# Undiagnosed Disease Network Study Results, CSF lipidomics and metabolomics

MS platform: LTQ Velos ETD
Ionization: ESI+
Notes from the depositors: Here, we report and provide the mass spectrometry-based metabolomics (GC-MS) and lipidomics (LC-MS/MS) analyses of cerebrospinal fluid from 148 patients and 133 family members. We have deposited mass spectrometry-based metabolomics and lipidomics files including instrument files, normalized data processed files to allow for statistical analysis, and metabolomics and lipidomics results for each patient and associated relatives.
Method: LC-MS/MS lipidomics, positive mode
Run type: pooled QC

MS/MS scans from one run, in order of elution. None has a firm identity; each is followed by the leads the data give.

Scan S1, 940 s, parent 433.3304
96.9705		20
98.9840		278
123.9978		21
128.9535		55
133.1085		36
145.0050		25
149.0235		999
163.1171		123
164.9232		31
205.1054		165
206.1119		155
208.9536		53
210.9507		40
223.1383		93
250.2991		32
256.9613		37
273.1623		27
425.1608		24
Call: Tentative composition C27H45O4+. Likely class: Benzene and substituted derivatives. Estimated probability 0.66.
Candidates for C27H44O4 [M+H]+, with the chance of each: 2-O-decyl 1-O-nonyl benzene-1,2-dicarboxylate, CCCCCCCCCCOC(=O)c1ccccc1C(=O)OCCCCCCCCC (10%); other (90%)
Assigned peaks: m/z 149.0235 C8H5O3+

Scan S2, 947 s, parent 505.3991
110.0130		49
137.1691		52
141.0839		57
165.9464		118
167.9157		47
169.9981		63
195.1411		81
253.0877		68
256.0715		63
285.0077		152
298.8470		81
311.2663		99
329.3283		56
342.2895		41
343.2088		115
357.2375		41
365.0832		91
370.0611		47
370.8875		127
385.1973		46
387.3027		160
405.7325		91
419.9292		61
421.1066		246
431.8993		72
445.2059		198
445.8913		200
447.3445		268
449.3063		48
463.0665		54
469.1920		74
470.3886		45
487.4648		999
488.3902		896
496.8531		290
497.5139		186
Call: Tentative composition C30H53N2O4+. A better scan would help confirm this. Some main peaks are unassigned, so the spectrum may be mixed.

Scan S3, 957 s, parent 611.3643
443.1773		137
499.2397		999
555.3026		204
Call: Tentative composition C40H52O3P+. Likely class: Benzene and substituted derivatives. Estimated probability 0.66.
Candidates for C40H51O3P [M+H]+, with the chance of each: CC(C)(C)c1ccc(OP(Oc2ccc(-c3ccccc3)cc2)Oc2ccc(C(C)(C)C)cc2C(C)(C)C)c(C(C)(C)C)c1 (in silico) (10%); other (90%)
Assigned peaks: m/z 443.1773 C28H28O3P+ (C12H24 lost); m/z 499.2397 C32H36O3P+ (C8H16 lost); m/z 555.3026 C36H44O3P+ (C4H8 lost)

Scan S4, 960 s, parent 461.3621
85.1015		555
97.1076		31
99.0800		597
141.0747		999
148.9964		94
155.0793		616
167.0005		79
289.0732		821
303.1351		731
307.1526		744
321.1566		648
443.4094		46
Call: The ion is C29H49O4+. A better scan would help confirm this. Some main peaks are unassigned, so the spectrum may be mixed.

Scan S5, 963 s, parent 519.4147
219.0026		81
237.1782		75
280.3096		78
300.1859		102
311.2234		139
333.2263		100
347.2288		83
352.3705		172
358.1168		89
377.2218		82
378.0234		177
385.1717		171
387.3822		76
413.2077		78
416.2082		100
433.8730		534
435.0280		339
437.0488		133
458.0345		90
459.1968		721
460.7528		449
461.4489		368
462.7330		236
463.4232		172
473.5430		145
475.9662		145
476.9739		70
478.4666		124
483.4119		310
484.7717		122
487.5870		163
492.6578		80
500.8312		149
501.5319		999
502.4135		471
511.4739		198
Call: Tentative composition C31H55N2O4+. A better scan would help confirm this. Some main peaks are unassigned, so the spectrum may be mixed.

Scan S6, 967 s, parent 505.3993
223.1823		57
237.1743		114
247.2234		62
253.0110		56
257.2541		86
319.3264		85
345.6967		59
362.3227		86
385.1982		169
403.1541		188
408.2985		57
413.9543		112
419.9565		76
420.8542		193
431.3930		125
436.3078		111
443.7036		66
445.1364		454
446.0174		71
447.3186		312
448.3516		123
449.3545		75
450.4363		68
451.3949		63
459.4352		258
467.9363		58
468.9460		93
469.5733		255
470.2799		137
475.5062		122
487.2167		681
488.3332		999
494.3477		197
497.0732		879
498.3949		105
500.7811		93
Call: Tentative composition C30H53N2O4+. A better scan would help confirm this. Some main peaks are unassigned, so the spectrum may be mixed.

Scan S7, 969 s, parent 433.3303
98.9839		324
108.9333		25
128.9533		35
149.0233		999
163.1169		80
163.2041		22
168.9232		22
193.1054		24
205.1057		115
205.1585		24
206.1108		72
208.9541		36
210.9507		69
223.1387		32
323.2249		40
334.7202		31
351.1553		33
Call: Tentative composition C27H45O4+. Likely class: Benzene and substituted derivatives. Estimated probability 0.66.
Candidates for C27H44O4 [M+H]+, with the chance of each: 2-O-decyl 1-O-nonyl benzene-1,2-dicarboxylate, CCCCCCCCCCOC(=O)c1ccccc1C(=O)OCCCCCCCCC (10%); other (90%)
Assigned peaks: m/z 149.0233 C8H5O3+; m/z 323.2249 C19H31O4+ (C8H14 lost)

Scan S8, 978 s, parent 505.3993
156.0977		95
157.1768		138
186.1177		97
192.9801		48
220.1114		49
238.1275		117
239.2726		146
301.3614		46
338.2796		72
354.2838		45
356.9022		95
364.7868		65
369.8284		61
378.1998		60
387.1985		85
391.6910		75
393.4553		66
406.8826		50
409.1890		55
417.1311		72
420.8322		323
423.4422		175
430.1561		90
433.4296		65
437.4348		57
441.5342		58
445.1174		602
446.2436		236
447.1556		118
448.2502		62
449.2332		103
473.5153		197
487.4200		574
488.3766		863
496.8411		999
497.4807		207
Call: Tentative composition C30H53N2O4+. A better scan would help confirm this. Some main peaks are unassigned, so the spectrum may be mixed.

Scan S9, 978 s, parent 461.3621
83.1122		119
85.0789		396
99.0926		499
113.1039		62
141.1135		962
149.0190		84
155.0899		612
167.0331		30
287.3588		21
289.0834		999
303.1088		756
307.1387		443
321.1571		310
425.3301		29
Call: Tentative composition C29H49O4+. A better scan would help confirm this. Some main peaks are unassigned, so the spectrum may be mixed.

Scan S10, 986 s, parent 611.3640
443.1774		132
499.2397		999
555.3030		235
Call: Tentative composition C40H52O3P+. Likely class: Benzene and substituted derivatives. Estimated probability 0.66.
Candidates for C40H51O3P [M+H]+, with the chance of each: CC(C)(C)c1ccc(OP(Oc2ccc(-c3ccccc3)cc2)Oc2ccc(C(C)(C)C)cc2C(C)(C)C)c(C(C)(C)C)c1 (in silico) (10%); other (90%)
Assigned peaks: m/z 443.1774 C28H28O3P+ (C12H24 lost); m/z 499.2397 C32H36O3P+ (C8H16 lost); m/z 555.3030 C36H44O3P+ (C4H8 lost)

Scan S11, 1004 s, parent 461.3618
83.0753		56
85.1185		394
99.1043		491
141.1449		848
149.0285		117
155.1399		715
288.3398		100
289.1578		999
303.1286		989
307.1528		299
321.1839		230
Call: The ion is C29H49O4+. A better scan would help confirm this. Some main peaks are unassigned, so the spectrum may be mixed.

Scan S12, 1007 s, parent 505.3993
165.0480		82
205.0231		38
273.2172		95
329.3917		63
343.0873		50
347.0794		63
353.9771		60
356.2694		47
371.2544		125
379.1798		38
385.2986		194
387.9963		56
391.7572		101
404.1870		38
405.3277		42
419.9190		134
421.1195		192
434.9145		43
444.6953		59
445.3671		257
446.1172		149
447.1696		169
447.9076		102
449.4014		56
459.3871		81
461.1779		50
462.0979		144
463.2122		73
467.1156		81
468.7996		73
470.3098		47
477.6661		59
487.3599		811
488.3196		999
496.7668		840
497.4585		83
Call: Tentative composition C30H53N2O4+. A better scan would help confirm this. Some main peaks are unassigned, so the spectrum may be mixed.

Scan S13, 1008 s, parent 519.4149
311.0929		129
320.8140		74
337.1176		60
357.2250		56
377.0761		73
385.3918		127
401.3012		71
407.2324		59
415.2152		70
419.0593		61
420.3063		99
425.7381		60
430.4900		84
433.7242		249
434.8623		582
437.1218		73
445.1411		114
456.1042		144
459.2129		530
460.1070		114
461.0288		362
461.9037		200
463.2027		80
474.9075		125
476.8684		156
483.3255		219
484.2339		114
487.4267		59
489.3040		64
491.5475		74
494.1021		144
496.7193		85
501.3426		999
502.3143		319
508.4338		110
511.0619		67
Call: Tentative composition C31H55N2O4+. A better scan would help confirm this. Some main peaks are unassigned, so the spectrum may be mixed.

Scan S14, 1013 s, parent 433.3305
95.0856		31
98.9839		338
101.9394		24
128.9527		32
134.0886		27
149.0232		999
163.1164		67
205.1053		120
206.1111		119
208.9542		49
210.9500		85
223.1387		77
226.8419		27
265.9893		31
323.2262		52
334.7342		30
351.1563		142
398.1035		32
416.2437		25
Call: Tentative composition C27H45O4+. Likely class: Benzene and substituted derivatives. Estimated probability 0.66.
Candidates for C27H44O4 [M+H]+, with the chance of each: 2-O-decyl 1-O-nonyl benzene-1,2-dicarboxylate, CCCCCCCCCCOC(=O)c1ccccc1C(=O)OCCCCCCCCC (10%); other (90%)
Assigned peaks: m/z 149.0232 C8H5O3+

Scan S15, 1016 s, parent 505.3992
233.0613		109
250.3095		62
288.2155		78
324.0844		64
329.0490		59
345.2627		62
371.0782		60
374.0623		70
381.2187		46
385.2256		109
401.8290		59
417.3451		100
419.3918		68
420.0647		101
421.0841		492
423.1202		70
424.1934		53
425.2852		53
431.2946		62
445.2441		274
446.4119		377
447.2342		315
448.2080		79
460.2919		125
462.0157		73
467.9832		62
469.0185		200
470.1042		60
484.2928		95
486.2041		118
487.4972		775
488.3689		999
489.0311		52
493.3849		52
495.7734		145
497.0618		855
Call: Tentative composition C30H53N2O4+. A better scan would help confirm this.

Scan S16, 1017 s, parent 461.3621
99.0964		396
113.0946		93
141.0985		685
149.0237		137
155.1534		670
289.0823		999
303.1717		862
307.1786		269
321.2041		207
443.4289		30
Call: Tentative composition C29H49O4+. A better scan would help confirm this. Some main peaks are unassigned, so the spectrum may be mixed.
